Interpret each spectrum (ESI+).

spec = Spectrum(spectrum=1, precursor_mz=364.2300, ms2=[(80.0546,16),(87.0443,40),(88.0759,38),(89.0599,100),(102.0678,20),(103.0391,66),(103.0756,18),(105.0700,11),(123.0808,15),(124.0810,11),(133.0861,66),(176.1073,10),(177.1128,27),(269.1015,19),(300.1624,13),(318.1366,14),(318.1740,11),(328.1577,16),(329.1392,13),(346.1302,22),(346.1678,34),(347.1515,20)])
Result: By mass alone: 133.0861 C6H13O3+, 103.0391 C4H7O3+, 89.0599 C4H9O2+. Commonly read as 133.0861 (polyethylene glycol unit), 89.0599 (polyethylene glycol unit), though other structures fit. Eluted at 298 s.

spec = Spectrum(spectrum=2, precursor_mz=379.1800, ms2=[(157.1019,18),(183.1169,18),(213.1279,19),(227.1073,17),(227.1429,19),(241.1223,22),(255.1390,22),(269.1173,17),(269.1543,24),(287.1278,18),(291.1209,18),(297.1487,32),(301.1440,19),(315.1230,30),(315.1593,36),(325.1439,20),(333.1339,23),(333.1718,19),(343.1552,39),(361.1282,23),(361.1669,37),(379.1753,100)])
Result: Likely calcium adduct ion: CaC16H34NO4Cl+. Estimated probability 0.55. Eluted at 310 s.

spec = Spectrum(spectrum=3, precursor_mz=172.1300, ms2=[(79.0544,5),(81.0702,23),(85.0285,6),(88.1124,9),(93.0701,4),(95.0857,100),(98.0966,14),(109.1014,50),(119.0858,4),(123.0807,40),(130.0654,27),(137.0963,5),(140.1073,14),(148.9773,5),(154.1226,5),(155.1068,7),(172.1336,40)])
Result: By mass alone: 98.0966 C6H12N+, 88.1124 C5H14N+. Eluted at 290 s.

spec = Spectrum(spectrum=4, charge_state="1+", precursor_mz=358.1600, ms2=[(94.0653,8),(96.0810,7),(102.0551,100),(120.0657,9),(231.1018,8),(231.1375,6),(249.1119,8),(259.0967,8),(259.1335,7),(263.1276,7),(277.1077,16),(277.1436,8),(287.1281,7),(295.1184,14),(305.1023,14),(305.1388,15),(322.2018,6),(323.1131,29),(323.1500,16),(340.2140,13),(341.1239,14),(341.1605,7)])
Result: By mass alone: 120.0657 C4H10NO3+, 102.0551 C4H8NO2+, 94.0653 C6H8N+. Eluted at 265 s.

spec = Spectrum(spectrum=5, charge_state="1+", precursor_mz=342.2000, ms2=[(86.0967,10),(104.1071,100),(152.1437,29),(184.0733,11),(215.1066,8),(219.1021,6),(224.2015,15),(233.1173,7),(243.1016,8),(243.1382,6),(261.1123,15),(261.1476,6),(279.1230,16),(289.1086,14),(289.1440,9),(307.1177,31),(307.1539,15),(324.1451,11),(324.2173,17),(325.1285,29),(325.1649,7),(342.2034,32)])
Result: By mass alone: 152.1437 C10H18N+, 104.1071 C5H14NO+, 86.0967 C5H12N+. Commonly read as 104.1071 (choline), though other structures fit. Eluted at 280 s.

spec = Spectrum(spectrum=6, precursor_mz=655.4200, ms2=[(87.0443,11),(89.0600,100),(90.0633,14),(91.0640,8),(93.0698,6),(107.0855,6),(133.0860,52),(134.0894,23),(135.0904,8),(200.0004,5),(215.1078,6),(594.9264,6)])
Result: By mass alone: 133.0860 C6H13O3+, 89.0600 C4H9O2+, 87.0443 C4H7O2+. Commonly read as 133.0860 (polyethylene glycol unit), 89.0600 (polyethylene glycol unit), though other structures fit. Candidate ion formulas, none certain: C39H59O8+ 0.10. Eluted at 285 s.

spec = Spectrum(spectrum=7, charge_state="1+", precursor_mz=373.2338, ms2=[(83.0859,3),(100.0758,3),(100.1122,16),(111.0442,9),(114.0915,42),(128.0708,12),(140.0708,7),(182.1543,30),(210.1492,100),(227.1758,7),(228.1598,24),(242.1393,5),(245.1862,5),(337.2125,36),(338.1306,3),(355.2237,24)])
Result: Losses from the precursor: H2O to 355.2237, 2 H2O to 337.2125. [M+H]+ of C18H32N2O6; a weak lead is O=C(O)CCCCC(=O)NCCCCCCNC(=O)CCCCC(=O)O or something close to it. Likely class: Carboxylic acids and derivatives. Estimated probability 0.51. Eluted at 268 s.
Chance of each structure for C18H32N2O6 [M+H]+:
O=C(O)CCCCC(=O)NCCCCCCNC(=O)CCCCC(=O)O, p=0.25
something else, p=0.75

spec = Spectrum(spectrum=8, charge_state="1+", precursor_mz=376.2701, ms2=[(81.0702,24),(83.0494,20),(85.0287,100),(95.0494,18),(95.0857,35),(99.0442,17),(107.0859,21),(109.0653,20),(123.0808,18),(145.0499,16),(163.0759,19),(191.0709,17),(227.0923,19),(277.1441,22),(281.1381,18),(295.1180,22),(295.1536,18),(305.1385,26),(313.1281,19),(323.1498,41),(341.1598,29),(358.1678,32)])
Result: By mass alone: 95.0857 C7H11+, 85.0287 C4H5O2+, 81.0702 C6H9+. Eluted at 313 s.

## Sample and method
Source given for the study: environmental samples
MS platform: Q Exactive
Extract: solid-phase extraction (PPL)
Material: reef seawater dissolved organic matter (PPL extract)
Setting: coral reef, Moorea
Dataset: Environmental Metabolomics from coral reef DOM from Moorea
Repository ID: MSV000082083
